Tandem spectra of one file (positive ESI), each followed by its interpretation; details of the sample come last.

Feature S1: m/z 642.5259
149.094: 133 "C10H13O+", 167.106: 100 "C10H15O2+", 229.141: 229
277.215: 192 "C18H29O2+", 313.271: 638 "C19H37O3+", 351.250: 342 "C21H35O4+"
467.369: 999 "C28H51O5+", 468.374: 163, 507.400: 378
589.477: 156 "C37H65O5+"
Which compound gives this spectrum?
Likely formula C37H68O7 ([M+NH4]+, ion C37H72NO7+). (p = 0.73). tR 16.0 min.

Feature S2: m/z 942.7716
177.090: 102 "C11H13O2+", 445.364: 267 "C29H49O3+", 463.375: 999 "C29H51O4+"
464.379: 195
What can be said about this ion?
Likely formula C29H50O4 ([2M+NH4]+, ion C58H104NO8+). This ion alone may not settle the call. (p = 0.81). tR 16.2 min.

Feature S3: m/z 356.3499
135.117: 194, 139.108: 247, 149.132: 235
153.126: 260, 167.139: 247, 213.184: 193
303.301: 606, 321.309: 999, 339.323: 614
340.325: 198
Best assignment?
Losses from the precursor: NH3 to 339.323. tR 16.1 min.

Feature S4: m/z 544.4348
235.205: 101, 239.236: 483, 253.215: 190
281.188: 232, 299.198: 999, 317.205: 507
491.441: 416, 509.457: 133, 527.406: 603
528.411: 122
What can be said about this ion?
Losses from the precursor: NH3 to 527.406. tR 15.9 min.

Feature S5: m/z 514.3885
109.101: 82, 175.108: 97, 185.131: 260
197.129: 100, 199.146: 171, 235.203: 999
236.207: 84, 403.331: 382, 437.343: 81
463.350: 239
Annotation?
Small ions: 109.101 C8H13+. tR 16.0 min.

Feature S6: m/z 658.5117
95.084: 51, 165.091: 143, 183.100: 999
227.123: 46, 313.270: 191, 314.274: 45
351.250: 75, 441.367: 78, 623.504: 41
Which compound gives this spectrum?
Small ions: 165.091 C10H13O2+. Candidate ion formulas, none certain: C39H68N3O5+ (70% of fragment height). tR 15.9 min.

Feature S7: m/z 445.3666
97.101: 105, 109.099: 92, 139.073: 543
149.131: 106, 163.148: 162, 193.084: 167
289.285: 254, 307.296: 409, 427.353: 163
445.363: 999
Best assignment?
The ion is C29H49O3+. A better scan would help confirm this. tR 16.3 min.

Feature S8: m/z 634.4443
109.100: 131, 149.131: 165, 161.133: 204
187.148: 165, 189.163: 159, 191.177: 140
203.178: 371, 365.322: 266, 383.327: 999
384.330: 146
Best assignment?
Small ions: 109.100 C8H13+. tR 16.0 min.

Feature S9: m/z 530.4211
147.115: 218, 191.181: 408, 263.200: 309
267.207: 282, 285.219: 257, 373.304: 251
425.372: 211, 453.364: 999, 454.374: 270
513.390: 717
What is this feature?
Unknown. tR 16.1 min.

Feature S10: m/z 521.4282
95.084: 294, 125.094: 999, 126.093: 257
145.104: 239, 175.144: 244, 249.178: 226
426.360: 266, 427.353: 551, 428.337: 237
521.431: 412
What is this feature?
The ion is C31H57N2O4+. This ion alone may not settle the call. tR 16.2 min.

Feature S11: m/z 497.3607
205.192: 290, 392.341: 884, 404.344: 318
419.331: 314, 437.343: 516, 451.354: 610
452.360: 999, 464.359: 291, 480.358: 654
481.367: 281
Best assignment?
Best ion formula, uncertain: C32H49O4+. tR 16.0 min.

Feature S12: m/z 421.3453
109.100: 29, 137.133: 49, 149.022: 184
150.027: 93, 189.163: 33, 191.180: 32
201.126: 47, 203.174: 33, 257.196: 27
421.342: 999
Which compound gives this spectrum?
Best ion formula, uncertain: C30H45O+. This ion alone may not settle the call. tR 16.1 min.

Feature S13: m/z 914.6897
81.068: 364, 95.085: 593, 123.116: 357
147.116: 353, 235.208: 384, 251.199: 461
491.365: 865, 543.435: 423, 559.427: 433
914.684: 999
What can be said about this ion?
Small ions: 147.116 C11H15+, 123.116 C9H15+, 95.085 C7H11+. tR 16.2 min.

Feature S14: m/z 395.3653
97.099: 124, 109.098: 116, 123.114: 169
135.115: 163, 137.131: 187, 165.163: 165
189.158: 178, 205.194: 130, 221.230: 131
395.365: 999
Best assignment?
Small ions: 165.163 C12H21+, 135.115 C10H15+. tR 16.4 min.

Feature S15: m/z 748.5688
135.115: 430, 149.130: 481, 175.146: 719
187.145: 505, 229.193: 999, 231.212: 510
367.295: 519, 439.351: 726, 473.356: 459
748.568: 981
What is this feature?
Small ions: 135.115 C10H15+. tR 16.1 min.

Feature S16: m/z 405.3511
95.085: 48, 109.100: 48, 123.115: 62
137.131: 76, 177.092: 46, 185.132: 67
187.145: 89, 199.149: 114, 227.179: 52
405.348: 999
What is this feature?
Best ion formula, uncertain: C30H45+. May be an in-source fragment. tR 16.3 min.

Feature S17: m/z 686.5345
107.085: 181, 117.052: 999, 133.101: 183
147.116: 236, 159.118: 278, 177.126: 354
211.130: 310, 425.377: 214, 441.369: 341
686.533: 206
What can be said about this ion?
Small ions: 147.116 C11H15+, 133.101 C10H13+, 107.085 C8H11+. tR 16.0 min.

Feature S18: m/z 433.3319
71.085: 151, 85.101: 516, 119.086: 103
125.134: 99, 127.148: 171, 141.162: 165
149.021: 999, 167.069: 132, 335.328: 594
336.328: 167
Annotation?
Small ions: 141.162 C10H21+, 127.148 C9H19+, 85.101 C6H13+, 71.085 C5H11+. tR 16.0 min.

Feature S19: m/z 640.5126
95.085: 138 "C7H11+", 109.099: 160, 147.115: 141 "C11H15+"
259.203: 477 "C18H27O+", 275.199: 204 "C18H27O2+", 313.270: 999 "C19H37O3+"
333.240: 341 "C21H33O3+", 349.233: 149, 467.368: 528 "C28H51O5+"
589.474: 304
Which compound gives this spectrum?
Best ion formula, uncertain: C37H70NO7+. The call may need more than this one scan. (p = 0.60). tR 16.3 min.

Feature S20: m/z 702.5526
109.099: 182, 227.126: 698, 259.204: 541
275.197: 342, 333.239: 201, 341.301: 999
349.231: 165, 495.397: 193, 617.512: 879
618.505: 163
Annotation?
Unassigned. tR 15.9 min.

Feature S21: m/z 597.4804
190.121: 58 "C12H16NO+", 192.136: 79, 236.128: 42
264.120: 999 "C14H18NO4+", 265.126: 63, 282.131: 325 "C14H20NO5+"
338.193: 246
Identity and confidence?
Best ion formula, uncertain: C34H65N2O6+. (p = 0.68). tR 16.1 min.

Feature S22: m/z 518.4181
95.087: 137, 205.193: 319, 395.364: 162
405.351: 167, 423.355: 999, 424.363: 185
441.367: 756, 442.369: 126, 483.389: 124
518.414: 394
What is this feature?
Best ion formula, uncertain: C32H56NO4+. This ion alone may not settle the call. Much of the strong signal is not assigned to this ion. tR 16.3 min.

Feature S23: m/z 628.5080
109.101: 135 "C8H13+", 261.221: 360 "C18H29O+", 277.211: 120
299.255: 999 "C18H35O3+", 335.256: 457 "C21H35O3+", 351.246: 121
453.352: 298, 493.387: 568, 494.391: 130
559.462: 155
What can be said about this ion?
Best ion formula, uncertain: C36H70NO7+. tR 16.3 min.

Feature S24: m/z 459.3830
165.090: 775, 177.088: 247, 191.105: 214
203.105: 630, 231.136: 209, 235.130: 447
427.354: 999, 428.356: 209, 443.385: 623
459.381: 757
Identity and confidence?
Candidate ion formulas, none certain: C30H51O3+ (83% of fragment height). Assuming C30H51O3+: assigned ions: 427.354 C29H47O2+, 235.130 C14H19O3+, 231.136 C15H19O2+, 203.105 C13H15O2+, 191.105 C12H15O2+, 165.090 C10H13O2+. tR 16.0 min.

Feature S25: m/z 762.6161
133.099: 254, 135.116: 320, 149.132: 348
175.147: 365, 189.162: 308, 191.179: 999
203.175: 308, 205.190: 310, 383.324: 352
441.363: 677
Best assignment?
Small ions: 135.116 C10H15+. tR 16.1 min.

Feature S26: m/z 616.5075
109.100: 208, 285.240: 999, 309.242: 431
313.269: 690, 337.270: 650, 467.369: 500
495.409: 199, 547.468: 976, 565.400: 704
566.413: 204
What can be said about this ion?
Small ions: 109.100 C8H13+. tR 16.3 min.

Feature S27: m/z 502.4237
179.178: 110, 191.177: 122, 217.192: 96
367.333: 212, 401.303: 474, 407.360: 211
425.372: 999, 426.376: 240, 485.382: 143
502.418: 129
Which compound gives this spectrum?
Not annotated. tR 16.1 min.

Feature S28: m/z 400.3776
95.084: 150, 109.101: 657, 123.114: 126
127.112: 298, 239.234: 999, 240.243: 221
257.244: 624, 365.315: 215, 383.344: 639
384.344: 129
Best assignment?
Small ions: 109.101 C8H13+. tR 16.1 min.

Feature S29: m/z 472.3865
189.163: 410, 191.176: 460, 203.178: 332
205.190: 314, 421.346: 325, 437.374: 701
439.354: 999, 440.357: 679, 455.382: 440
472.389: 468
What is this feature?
Unknown. tR 15.9 min.

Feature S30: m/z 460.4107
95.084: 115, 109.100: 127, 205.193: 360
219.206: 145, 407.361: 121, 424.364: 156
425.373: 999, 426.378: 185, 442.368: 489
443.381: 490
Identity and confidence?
Losses from the precursor: H2O + NH3 to 425.373. Small ions: 109.100 C8H13+. tR 15.8 min.

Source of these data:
Species: Euphorbia abdelkuri
Instrument: maXis
This injection: setting: botanical garden greenhouse; extract: ethyl acetate then acetonitrile; material: whole plant, pooled specimens; method: LC-MS/MS reverse phase C18, ESI positive, qTOF maXis II
Title: Metabolomic profiles of 43 Euphorbia species
Repository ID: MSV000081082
